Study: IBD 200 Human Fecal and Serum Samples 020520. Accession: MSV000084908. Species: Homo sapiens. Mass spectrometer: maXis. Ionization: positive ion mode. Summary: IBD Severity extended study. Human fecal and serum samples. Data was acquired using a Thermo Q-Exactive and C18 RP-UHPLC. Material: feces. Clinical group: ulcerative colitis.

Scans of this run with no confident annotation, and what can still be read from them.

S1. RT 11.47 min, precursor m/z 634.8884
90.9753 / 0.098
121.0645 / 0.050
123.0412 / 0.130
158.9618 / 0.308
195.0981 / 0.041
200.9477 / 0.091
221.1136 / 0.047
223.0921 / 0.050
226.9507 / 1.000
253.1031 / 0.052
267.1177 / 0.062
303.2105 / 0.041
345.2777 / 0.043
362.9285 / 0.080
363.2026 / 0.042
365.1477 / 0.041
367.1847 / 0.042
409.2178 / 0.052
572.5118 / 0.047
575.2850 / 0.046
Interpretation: Likely inorganic or metal-containing ion. Estimated probability 0.80.

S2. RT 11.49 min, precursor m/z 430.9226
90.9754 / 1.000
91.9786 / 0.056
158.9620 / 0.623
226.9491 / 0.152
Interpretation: Likely inorganic or metal-containing ion. Estimated probability 0.80.

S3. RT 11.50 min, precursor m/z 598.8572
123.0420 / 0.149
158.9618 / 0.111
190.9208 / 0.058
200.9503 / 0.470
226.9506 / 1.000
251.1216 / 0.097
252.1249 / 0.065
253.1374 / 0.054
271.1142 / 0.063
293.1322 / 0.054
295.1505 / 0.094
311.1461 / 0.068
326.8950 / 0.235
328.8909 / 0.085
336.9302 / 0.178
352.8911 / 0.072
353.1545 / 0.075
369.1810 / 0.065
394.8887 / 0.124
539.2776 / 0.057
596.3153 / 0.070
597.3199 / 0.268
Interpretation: Likely inorganic or metal-containing ion. Estimated probability 0.80.

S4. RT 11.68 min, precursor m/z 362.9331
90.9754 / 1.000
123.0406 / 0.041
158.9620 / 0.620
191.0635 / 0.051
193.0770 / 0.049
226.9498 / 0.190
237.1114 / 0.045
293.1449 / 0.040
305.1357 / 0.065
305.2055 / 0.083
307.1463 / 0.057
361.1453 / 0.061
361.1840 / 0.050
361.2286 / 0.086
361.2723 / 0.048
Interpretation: Reads as salt cluster ion (C2H9O10SNa6+). Estimated probability 0.97.

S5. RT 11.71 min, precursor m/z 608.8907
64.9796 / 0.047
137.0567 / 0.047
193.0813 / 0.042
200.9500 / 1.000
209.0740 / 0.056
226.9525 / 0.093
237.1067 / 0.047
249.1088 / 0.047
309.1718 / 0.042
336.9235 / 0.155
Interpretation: Likely inorganic or metal-containing ion. A better scan would help confirm this. Estimated probability 0.75.

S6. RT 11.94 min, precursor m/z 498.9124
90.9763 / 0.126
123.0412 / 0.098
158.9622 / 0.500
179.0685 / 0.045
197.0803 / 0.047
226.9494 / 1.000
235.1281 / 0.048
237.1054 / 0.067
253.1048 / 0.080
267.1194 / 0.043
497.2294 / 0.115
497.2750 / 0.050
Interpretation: Likely inorganic or metal-containing ion. A better scan would help confirm this. Estimated probability 0.75.

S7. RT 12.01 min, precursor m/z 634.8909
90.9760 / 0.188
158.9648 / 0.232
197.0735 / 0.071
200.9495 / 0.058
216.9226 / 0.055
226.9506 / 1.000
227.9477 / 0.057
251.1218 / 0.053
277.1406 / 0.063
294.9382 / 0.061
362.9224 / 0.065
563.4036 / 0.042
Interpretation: Likely inorganic or metal-containing ion. Estimated probability 0.80.

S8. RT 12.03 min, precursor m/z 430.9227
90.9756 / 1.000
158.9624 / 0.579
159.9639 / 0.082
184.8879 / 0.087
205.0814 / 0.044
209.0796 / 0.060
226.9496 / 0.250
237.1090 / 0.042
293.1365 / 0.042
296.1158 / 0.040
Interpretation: Likely inorganic or metal-containing ion. Estimated probability 0.80.

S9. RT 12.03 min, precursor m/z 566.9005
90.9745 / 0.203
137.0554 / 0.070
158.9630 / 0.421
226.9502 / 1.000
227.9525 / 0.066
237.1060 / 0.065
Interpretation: Likely inorganic or metal-containing ion. Estimated probability 0.80.

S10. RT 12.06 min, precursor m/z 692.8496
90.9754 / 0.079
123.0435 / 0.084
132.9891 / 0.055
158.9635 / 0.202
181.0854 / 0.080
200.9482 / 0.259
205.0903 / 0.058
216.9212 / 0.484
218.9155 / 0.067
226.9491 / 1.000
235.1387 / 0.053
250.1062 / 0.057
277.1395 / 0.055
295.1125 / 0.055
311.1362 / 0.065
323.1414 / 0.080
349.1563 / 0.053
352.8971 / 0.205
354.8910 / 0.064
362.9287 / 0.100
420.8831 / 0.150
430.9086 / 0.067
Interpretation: Likely inorganic or metal-containing ion. Estimated probability 0.80.

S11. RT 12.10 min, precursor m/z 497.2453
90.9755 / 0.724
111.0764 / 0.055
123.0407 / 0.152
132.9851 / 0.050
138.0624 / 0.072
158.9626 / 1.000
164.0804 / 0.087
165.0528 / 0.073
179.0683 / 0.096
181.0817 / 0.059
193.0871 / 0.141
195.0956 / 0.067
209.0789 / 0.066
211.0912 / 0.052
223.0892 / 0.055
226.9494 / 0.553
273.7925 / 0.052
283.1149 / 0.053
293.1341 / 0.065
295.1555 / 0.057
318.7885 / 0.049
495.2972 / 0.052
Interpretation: Reads as magnesium adduct ion (MgC18H39N3O11+). Estimated probability 0.54.

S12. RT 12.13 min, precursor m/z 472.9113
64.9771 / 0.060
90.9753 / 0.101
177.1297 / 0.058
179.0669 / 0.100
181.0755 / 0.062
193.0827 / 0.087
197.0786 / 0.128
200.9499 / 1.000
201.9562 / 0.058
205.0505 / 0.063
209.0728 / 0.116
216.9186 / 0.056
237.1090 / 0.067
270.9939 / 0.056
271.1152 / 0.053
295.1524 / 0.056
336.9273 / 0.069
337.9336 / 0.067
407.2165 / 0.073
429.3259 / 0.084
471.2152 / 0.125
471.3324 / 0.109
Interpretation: Likely inorganic or metal-containing ion. A better scan would help confirm this. Estimated probability 0.74.

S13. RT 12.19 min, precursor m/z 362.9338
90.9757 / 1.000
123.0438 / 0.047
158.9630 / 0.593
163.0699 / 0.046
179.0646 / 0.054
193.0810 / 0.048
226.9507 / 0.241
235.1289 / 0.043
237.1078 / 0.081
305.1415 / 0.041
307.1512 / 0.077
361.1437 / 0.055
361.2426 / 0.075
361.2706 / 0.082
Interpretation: Likely inorganic or metal-containing ion. Estimated probability 0.80.

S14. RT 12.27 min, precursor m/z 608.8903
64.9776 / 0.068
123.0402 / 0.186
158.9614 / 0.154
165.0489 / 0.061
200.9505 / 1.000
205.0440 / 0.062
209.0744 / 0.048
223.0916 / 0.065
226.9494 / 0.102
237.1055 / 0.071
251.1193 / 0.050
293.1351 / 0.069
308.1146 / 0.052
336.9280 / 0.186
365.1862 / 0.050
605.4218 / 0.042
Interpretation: Likely inorganic or metal-containing ion. A better scan would help confirm this. Estimated probability 0.77.

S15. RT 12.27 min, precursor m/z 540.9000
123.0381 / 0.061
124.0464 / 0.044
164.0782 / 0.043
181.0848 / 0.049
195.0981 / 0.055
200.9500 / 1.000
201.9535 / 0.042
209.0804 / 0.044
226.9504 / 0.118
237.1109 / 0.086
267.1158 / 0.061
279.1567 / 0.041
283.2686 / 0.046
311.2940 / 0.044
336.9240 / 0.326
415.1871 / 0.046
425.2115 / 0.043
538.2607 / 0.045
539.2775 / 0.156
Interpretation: Likely inorganic or metal-containing ion. A better scan would help confirm this. Estimated probability 0.57.
